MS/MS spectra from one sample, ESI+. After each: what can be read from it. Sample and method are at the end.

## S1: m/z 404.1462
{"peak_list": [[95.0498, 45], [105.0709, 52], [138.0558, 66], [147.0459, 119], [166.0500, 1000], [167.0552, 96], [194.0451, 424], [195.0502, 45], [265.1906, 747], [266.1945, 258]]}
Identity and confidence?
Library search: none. No confident formula. By mass alone: 138.0558 C7H8NO2+, 105.0709 C8H9+. tR 3.6 min.

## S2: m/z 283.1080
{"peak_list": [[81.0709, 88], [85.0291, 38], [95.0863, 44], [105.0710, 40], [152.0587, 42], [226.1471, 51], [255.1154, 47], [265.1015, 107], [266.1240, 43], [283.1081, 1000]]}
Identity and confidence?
The ion is C16H15N2O3+. A better scan would help confirm this. tR 3.6 min.

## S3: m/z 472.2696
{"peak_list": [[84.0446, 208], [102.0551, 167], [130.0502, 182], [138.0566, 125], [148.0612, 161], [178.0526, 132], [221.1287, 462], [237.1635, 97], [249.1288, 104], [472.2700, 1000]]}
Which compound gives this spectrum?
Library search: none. No confident formula. By mass alone: 130.0502 C5H8NO3+, 102.0551 C4H8NO2+, 84.0446 C4H6NO+. Possible markers: 84.0446 (glutamate or glutamine fragment). tR 3.6 min.

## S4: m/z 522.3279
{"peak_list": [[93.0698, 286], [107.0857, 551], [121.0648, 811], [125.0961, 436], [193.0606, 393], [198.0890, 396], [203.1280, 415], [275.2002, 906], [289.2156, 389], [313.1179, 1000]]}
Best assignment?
The ion is C25H48NO10+. Confidence 0.93. tR 3.7 min.
Fragment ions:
m/z 93.0698 C7H9+
m/z 107.0857 C8H11+
m/z 121.0648 C8H9O+
m/z 125.0961 C8H13O+
m/z 198.0890 C10H14O4+•
m/z 203.1280 C10H19O4+
m/z 275.2002 C18H27O2+

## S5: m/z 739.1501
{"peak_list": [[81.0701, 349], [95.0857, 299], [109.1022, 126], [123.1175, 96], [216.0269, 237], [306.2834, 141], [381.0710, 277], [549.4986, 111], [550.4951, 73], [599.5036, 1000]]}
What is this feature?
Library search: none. No confident formula. By mass alone: 123.1175 C9H15+, 109.1022 C8H13+, 95.0857 C7H11+, 81.0701 C6H9+. tR 3.8 min.

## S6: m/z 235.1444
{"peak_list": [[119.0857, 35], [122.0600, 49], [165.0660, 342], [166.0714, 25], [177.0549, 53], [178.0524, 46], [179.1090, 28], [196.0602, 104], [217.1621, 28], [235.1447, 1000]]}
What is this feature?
Best ion formula, uncertain: C13H19N2O2+. This ion alone may not settle the call. Confidence 0.56. tR 4.0 min.
Fragment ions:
m/z 119.0857 C9H11+ loss of C4H8N2O2
m/z 122.0600 C7H8NO+ loss of C6H11NO
m/z 165.0660 C8H9N2O2+ loss of C5H10
m/z 235.1447 C13H19N2O2+ precursor

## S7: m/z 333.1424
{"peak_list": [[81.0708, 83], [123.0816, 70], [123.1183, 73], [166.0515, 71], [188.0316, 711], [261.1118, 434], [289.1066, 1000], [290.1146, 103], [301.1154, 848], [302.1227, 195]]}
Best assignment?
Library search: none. No confident formula. Losses from the precursor: CH4O to 301.1154. By mass alone: 123.0816 C8H11O+, 81.0708 C6H9+. tR 4.0 min.

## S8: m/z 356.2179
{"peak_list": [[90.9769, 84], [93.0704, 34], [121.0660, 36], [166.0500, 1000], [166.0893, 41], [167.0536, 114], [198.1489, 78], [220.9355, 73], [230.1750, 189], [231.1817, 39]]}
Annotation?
Best ion formula, uncertain: C17H30N3O5+. This spectrum alone may not be enough to confirm it. Confidence 0.75. tR 4.0 min.
Fragment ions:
m/z 166.0500 C8H8NO3+ loss of C9H22N2O2
m/z 198.1489 C11H20NO2+ loss of C6H10N2O3
m/z 230.1750 C12H24NO3+ loss of C5H6N2O2
Ranked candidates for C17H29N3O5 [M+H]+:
N(alpha)-acetyl-N(tele)-(1,4-dihydroxynonan-3-yl)-histidine, CCCCCC(O)C(CCO)n1cnc(CC(NC(C)=O)C(=O)O)c1 (34%)
something else (66%)

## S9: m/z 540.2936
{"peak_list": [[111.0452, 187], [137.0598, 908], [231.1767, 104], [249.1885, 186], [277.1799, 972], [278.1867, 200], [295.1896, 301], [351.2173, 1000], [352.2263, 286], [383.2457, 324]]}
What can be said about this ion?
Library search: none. No confident formula. By mass alone: 111.0452 C6H7O2+. tR 4.1 min.

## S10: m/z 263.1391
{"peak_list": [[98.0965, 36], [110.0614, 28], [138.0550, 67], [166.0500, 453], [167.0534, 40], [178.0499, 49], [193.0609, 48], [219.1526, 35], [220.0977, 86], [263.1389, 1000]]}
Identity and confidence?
Likely formula C14H18N2O3 ([M+H]+, ion C14H19N2O3+). Likely class: Benzodiazepines. Confidence 0.89. tR 4.1 min.
Fragment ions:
m/z 98.0965 C6H12N+ loss of C8H7NO3
m/z 138.0550 C7H8NO2+ loss of C7H11NO
m/z 166.0500 C8H8NO3+ loss of C6H11N
m/z 178.0499 C9H8NO3+ loss of C5H11N
m/z 193.0609 C9H9N2O3+ loss of C5H10
m/z 220.0977 C12H14NO3+ loss of C2H5N
m/z 263.1389 C14H19N2O3+ precursor

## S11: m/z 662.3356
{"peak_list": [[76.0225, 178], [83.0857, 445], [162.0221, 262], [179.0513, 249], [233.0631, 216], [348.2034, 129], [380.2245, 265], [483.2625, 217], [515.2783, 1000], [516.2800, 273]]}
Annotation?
Best ion formula, uncertain: C30H52N3O11S+. A better scan would help confirm this. Confidence 0.74. tR 4.2 min.
Fragment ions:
m/z 76.0225 C2H6NS+
m/z 83.0857 C6H11+
m/z 162.0221 C5H8NO3S+
m/z 179.0513 C8H9N3S+•
m/z 348.2034 C16H30NO7+
m/z 380.2245 C21H34NO3S+
m/z 483.2625 C22H43O9S+ loss of C8H9N3O2

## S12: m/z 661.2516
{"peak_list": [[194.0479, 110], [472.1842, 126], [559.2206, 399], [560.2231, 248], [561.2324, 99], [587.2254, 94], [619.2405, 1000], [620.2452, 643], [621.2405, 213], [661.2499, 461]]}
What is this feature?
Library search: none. No confident formula. Losses from the precursor: C2H2O to 619.2405. tR 4.3 min.

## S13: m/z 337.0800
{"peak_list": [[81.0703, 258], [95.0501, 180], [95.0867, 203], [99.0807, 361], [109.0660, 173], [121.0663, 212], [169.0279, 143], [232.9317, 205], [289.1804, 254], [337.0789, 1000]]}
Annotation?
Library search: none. No confident formula. By mass alone: 95.0867 C7H11+, 95.0501 C6H7O+, 81.0703 C6H9+. tR 4.3 min.

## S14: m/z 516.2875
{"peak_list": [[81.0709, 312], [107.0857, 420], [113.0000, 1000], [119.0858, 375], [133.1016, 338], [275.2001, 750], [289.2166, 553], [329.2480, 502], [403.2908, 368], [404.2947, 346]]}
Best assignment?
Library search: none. No confident formula. By mass alone: 133.1016 C10H13+, 119.0858 C9H11+, 107.0857 C8H11+, 81.0709 C6H9+. tR 4.4 min.

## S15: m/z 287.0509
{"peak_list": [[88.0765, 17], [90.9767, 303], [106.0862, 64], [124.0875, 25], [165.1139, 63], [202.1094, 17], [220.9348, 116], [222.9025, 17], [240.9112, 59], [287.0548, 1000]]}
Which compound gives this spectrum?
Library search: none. No confident formula. tR 4.5 min.

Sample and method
Sample origin: Zea mays
MS platform: Q-Exactive
Preparation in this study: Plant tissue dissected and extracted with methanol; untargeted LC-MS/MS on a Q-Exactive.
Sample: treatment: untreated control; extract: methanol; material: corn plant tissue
Title: Corn-Bacillus Interaction V
Tags: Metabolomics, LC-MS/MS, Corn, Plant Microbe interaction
